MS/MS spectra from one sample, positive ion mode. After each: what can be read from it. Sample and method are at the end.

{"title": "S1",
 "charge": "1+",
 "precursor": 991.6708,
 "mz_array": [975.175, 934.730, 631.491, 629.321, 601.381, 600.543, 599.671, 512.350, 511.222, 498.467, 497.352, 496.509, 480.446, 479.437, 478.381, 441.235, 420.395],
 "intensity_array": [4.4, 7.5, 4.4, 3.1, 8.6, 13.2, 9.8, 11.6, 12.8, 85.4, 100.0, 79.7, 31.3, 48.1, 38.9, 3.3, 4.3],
 "label": ["", "", "C34H67N2O8+", "", "", "", "", "C28H51NO5P+", "", "C34H60NO+", "", "C32H66NO2+", "", "", "", "", ""]}
Annotation: Tentatively the lipid LPC 16:0 (C24H50NO7P, [2M+H]+). Another ion of the same compound would help confirm this. (p = 0.51). Retention time: 86.9 min. CE 35.

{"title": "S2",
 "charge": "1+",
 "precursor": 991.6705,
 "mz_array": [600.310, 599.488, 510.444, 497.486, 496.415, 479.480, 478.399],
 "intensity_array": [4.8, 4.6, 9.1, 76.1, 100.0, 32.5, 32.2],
 "label": ["", "C35H67O7+", "", "", "C33H54NO2+", "C32H63O2+", ""]}
Annotation: Tentatively the lipid LPC 16:0 (C24H50NO7P, [2M+H]+). Another ion of the same compound would help confirm this. (p = 0.54). Retention time: 86.8 min. CE 35.

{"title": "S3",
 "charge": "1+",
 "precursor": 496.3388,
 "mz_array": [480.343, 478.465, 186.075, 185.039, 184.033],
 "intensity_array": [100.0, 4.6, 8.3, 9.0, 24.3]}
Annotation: Tentative composition C24H51NO7P+. A better scan would help confirm this. Retention time: 87.1 min. CE 35.

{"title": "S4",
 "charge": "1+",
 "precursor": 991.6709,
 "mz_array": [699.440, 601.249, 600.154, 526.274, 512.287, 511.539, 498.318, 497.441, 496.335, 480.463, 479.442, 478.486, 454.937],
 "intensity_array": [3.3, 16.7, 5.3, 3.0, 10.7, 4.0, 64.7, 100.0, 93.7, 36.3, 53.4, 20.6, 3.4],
 "label": ["", "C20H47N2O14P2+", "", "", "C26H42NO9+", "", "", "", "", "", "", "", ""]}
Annotation: Tentatively the lipid LPC 16:0 (C24H50NO7P, [2M+H]+). Another ion of the same compound would help confirm this. (p = 0.61). Retention time: 86.8 min. CE 35.

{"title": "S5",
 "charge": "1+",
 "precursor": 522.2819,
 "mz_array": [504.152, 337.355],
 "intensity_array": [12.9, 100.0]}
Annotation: Tentative composition C24H45NO9P+. A better scan would help confirm this. Much of the strong signal is not assigned to this ion. Retention time: 87.0 min. CE 35.

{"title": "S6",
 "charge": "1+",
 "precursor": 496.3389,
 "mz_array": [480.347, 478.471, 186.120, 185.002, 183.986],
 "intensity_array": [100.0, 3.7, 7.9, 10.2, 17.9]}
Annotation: Tentative composition C24H51NO7P+. A better scan would help confirm this. Retention time: 87.0 min. CE 35.

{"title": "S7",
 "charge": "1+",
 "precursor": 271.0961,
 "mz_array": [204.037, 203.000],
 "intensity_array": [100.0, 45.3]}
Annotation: The ion is C16H15O4+. A better scan would help confirm this. Much of the strong signal is not assigned to this ion. Retention time: 87.1 min. CE 35.

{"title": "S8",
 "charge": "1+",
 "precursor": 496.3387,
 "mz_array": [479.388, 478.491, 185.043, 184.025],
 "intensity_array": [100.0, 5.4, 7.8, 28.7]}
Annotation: Tentative composition C24H51NO7P+. A better scan would help confirm this. Much of the strong signal is not assigned to this ion. Retention time: 87.0 min. CE 35.

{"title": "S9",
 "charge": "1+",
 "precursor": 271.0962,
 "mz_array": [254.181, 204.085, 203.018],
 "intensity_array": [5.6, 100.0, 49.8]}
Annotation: The ion is C16H15O4+. A better scan would help confirm this. Much of the strong signal is not assigned to this ion. Retention time: 87.0 min. CE 35.

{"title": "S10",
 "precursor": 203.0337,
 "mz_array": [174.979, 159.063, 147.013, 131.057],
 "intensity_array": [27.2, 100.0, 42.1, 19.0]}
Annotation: The ion is C11H7O4+. A better scan would help confirm this. Much of the strong signal is not assigned to this ion. The spectrum may be mixed. Retention time: 87.1 min. CE 35.

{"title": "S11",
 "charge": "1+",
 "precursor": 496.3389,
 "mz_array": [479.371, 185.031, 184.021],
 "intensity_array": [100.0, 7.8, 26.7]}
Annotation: Tentative composition C24H51NO7P+. A better scan would help confirm this. Much of the strong signal is not assigned to this ion. Retention time: 87.0 min. CE 35.

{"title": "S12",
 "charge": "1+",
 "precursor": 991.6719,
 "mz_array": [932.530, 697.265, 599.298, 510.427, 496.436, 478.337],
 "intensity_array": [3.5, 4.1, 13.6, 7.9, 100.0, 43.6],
 "label": ["", "", "C23H53O13P2+", "C27H61NO5P+", "C30H58NO4+", ""]}
Annotation: Tentatively the lipid LPC 16:0 (C24H50NO7P, [2M+H]+). Another ion of the same compound would help confirm this. (p = 0.55). Retention time: 86.7 min. CE 35.

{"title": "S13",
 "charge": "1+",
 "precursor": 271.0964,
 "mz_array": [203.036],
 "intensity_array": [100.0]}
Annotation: The ion is C16H15O4+. A better scan would help confirm this. Much of the strong signal is not assigned to this ion. Retention time: 86.9 min. CE 35.

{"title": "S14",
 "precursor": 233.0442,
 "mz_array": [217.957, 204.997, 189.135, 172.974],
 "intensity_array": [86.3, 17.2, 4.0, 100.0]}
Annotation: Reads as inorganic or metal-containing ion. (p = 0.65). Retention time: 86.8 min. CE 35.

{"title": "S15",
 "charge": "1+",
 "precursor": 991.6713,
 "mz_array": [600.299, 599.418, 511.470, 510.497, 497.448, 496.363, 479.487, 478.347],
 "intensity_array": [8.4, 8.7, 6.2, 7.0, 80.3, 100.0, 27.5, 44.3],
 "label": ["", "C30H65O7P2+", "C32H63O4+", "", "", "C28H50NO6+", "", "C35H44N+"]}
Annotation: Tentative composition C48H101N2O14P2+. Another ion of the same compound would help confirm this. (p = 0.66). Retention time: 86.8 min. CE 35.

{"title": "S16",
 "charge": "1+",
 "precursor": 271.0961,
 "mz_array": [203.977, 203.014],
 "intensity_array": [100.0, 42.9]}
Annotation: The ion is C16H15O4+. A better scan would help confirm this. Much of the strong signal is not assigned to this ion. Retention time: 87.1 min. CE 35.

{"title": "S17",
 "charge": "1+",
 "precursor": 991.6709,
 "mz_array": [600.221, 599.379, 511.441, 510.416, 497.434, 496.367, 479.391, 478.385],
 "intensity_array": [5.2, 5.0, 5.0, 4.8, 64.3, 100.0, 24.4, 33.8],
 "label": ["", "", "", "C30H56NO5+", "", "C25H56NO4P2+", "", ""]}
Annotation: Tentatively the lipid LPC 16:0 (C24H50NO7P, [2M+H]+). Another ion of the same compound would help confirm this. (p = 0.58). Retention time: 86.8 min. CE 35.

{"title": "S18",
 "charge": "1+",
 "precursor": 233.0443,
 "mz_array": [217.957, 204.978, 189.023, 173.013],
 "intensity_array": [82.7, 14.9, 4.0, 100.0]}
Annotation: The ion is C12H9O5+. A better scan would help confirm this. Much of the strong signal is not assigned to this ion. Retention time: 86.7 min. CE 35.

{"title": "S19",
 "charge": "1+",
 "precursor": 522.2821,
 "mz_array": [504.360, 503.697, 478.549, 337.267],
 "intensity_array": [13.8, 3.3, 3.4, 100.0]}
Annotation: Tentative composition C24H45NO9P+. A better scan would help confirm this. Retention time: 87.0 min. CE 35.

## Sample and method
Listed for the study as a whole: Petroselinum crispum, blank sample
MS platform: LTQ-FT (Thermo Fisher Scientific)
Run details: organism: Petroselinum crispum; treatment: greenhouse grown; cultivar: Paramount; tissue: shoot
Study: LC-MS analysis of parsley
